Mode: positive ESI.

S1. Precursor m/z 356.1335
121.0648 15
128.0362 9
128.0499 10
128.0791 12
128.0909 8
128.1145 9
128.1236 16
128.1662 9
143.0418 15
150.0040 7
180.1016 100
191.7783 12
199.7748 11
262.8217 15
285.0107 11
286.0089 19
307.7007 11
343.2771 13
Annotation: Precursor loses C6H8O6 to 180.1016. Formula: undetermined. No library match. It comes off at 209 s.

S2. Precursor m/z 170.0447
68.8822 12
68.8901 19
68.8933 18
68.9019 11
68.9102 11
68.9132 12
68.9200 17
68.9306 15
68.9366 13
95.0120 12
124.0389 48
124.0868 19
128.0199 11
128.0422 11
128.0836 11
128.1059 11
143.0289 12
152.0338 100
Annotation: Precursor loses H2O to 152.0338, CH2O2 to 124.0389, C2H5NO2 to 95.0120. Composition C7H8NO4+; not identified further. A better scan would help confirm this. Much of the strong signal is not assigned to this ion. It comes off at 187 s.

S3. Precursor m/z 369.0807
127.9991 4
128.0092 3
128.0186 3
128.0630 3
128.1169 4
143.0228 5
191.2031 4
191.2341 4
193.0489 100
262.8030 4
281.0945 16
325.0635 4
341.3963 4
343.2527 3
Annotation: Precursor loses C6H8O6 to 193.0489. Best ion formula, uncertain: C16H17O10+. Confidence 0.54. It comes off at 237 s.
Ranked candidates for C16H16O10 [M+H]+: Cc1cc(=O)oc2c(OC3OC(C(=O)O)C(O)C(O)C3O)c(O)ccc12, p=0.06 | O=C(O)C1OC(OCc2cc(=O)oc3cc(O)ccc23)C(O)C(O)C1O, p=0.06 | COc1cc2ccc(=O)oc2cc1OC1OC(C(=O)O)C(O)C(O)C1O (in silico), p=0.05 | something else, p=0.83

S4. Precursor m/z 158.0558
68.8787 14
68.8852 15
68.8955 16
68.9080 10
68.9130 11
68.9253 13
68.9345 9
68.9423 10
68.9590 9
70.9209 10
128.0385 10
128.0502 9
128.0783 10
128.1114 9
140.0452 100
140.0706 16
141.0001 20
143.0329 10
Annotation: Precursor loses H2O to 140.0452. Likely formula C5H7N3O3 ([M+H]+, ion C5H8N3O3+). Much of the strong signal is not assigned to this ion. It comes off at 212 s.

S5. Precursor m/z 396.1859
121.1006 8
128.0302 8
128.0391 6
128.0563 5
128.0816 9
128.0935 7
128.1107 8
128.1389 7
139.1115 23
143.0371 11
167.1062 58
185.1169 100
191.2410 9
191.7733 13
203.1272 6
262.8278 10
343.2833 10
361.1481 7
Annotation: Assigned ions: 185.1169 C10H17O3+, 167.1062 C10H15O2+. Likely formula C16H26O10 ([M+NH4]+, ion C16H30NO10+). Confidence 0.80. It comes off at 209 s.

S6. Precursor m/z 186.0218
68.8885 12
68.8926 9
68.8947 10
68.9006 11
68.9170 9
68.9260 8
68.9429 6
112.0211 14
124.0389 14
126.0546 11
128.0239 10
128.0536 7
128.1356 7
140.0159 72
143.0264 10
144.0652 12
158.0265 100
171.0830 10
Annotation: Precursor loses CO to 158.0265, CH2O2 to 140.0159, C2H2O3 to 112.0211. Likely formula C7H7NO3S ([M+H]+, ion C7H8NO3S+). A better scan would help confirm this. Confidence 0.92. It comes off at 153 s.

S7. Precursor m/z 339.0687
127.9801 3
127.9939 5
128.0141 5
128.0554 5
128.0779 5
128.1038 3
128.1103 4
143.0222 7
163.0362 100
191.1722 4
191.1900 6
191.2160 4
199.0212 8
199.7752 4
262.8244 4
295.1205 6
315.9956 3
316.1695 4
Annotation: Precursor loses C6H8O6 to 163.0362. Peaks explained: 199.0212 C6H8NaO6+, 163.0362 C7H8NaO3+. Best ion formula, uncertain: C13H16NaO9+. Confidence 0.57. It comes off at 237 s.

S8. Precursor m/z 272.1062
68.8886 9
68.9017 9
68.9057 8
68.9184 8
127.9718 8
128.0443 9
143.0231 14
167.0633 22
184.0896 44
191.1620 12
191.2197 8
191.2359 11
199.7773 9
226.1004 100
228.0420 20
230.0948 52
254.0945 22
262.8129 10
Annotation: Precursor loses H2O to 254.0945, C2H2O to 230.0948, CH2O2 to 226.1004. Peaks explained: 254.0945 C11H16N3O2S+, 230.0948 C9H16N3O2S+, 226.1004 C10H16N3OS+, 184.0896 C8H14N3S+, 167.0633 C8H11N2S+, 128.0443 C4H6N3O2+. Best ion formula, uncertain: C11H18N3O3S+. Confidence 0.54. It comes off at 238 s.

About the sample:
Species: Homo sapiens
Mass spectrometer: LTQ Orbitrap
This injection: treatment: bilberry (Vaccinium myrtillus) supplement; method: positive ionization, DDA, LTQ Orbitrap; time: 48 h; material: urine
Study: FBMN Bilberry Blueberry Intervention Human Trial Urine
Repository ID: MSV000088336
